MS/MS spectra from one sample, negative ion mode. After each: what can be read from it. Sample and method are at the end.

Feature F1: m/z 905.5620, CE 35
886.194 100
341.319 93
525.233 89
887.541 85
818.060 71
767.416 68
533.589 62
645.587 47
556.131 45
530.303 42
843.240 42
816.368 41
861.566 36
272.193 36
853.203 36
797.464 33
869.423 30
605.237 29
Tentative composition C42H87N2O14P2-. This ion alone may not settle the call. It comes off at 84.1 min.

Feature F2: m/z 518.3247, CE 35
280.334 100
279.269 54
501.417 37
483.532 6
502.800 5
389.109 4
Tentative composition C26H49NO7P-. A better scan would help confirm this. Some main peaks are unassigned, so the spectrum may be mixed. It comes off at 83.7 min.

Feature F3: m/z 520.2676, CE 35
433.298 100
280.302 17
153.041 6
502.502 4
Tentative composition C24H43NO9P-. A better scan would help confirm this. Some main peaks are unassigned, so the spectrum may be mixed. The spectrum may be mixed. It comes off at 83.7 min.

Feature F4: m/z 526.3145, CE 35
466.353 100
Tentative composition C24H49NO9P-. A better scan would help confirm this. Some main peaks are unassigned, so the spectrum may be mixed. It comes off at 84.0 min.

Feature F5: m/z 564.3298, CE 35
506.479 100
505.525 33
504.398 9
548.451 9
Tentative composition C27H51NO9P-. A better scan would help confirm this. Some main peaks are unassigned, so the spectrum may be mixed. It comes off at 83.5 min.

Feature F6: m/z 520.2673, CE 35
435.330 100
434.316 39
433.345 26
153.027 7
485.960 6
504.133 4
Tentative composition C24H43NO9P-. A better scan would help confirm this. Some main peaks are unassigned, so the spectrum may be mixed. It comes off at 83.9 min.

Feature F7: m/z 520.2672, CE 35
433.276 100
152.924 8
Ion formula C24H43NO9P-; adduct and structure open. A better scan would help confirm this. It comes off at 84.1 min.

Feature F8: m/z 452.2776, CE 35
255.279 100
Tentative composition C21H43NO7P-. A better scan would help confirm this. It comes off at 83.9 min.

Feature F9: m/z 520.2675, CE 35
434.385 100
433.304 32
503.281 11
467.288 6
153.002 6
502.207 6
Tentative composition C24H43NO9P-. A better scan would help confirm this. Some main peaks are unassigned, so the spectrum may be mixed. It comes off at 83.7 min.

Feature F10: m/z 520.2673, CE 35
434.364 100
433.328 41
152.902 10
Tentative composition C24H43NO9P-. A better scan would help confirm this. Some main peaks are unassigned, so the spectrum may be mixed. It comes off at 83.8 min.

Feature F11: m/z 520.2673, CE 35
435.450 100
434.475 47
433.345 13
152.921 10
Tentative composition C24H43NO9P-. A better scan would help confirm this. Some main peaks are unassigned, so the spectrum may be mixed. It comes off at 83.9 min.

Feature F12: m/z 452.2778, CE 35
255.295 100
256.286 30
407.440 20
Tentative composition C21H43NO7P-. A better scan would help confirm this. It comes off at 83.9 min.

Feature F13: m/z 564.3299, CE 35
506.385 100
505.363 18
Tentative composition C27H51NO9P-. A better scan would help confirm this. Some main peaks are unassigned, so the spectrum may be mixed. It comes off at 83.4 min.

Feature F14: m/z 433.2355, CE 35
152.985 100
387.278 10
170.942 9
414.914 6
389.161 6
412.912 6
Tentative composition C21H38O7P-. A better scan would help confirm this. Some main peaks are unassigned, so the spectrum may be mixed. It comes off at 83.9 min.

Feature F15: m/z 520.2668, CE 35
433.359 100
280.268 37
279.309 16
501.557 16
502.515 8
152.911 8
Tentative composition C24H43NO9P-. A better scan would help confirm this. Some main peaks are unassigned, so the spectrum may be mixed. The spectrum may be mixed. It comes off at 83.6 min.

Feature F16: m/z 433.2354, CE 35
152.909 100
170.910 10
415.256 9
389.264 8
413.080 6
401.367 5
Tentative composition C21H38O7P-. A better scan would help confirm this. Some main peaks are unassigned, so the spectrum may be mixed. It comes off at 83.9 min.

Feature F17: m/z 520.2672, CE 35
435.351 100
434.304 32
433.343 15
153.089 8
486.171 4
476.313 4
Ion formula C24H43NO9P-; adduct and structure open. A better scan would help confirm this. Some main peaks are unassigned, so the spectrum may be mixed. It comes off at 83.9 min.

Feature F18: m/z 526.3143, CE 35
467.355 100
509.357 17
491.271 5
Tentative composition C24H49NO9P-. A better scan would help confirm this. Some main peaks are unassigned, so the spectrum may be mixed. It comes off at 83.8 min.

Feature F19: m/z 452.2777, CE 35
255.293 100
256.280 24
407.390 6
Tentative composition C21H43NO7P-. Confidence 0.81. It comes off at 84.0 min.

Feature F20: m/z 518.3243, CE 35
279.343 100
Tentative composition C26H49NO7P-. A better scan would help confirm this. Some main peaks are unassigned, so the spectrum may be mixed. The spectrum may be mixed. It comes off at 83.5 min.

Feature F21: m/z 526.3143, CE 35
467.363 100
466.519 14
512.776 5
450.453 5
Tentative composition C24H49NO9P-. A better scan would help confirm this. Some main peaks are unassigned, so the spectrum may be mixed. It comes off at 83.8 min.

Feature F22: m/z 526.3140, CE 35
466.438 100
Tentative composition C24H49NO9P-. A better scan would help confirm this. Some main peaks are unassigned, so the spectrum may be mixed. It comes off at 83.7 min.

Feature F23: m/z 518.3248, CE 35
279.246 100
Tentative composition C26H49NO7P-. Confidence 0.85. The spectrum may be mixed. It comes off at 83.5 min.

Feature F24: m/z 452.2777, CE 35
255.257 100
Tentative composition C21H43NO7P-. A better scan would help confirm this. Confidence 0.79. It comes off at 84.0 min.

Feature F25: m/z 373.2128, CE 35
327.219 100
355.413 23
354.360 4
Tentative formulas, best first: C21H29N2O4- (38% of fragment height). It comes off at 83.6 min.

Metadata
Listed for the study as a whole: Petroselinum crispum, blank sample
Acquired on: LTQ-FT (Thermo Fisher Scientific)
Sample metadata: cultivar: Paramount; treatment: cultivation shelf grown; organism: Petroselinum crispum; tissue: root
Dataset: LC-MS analysis of parsley
Repository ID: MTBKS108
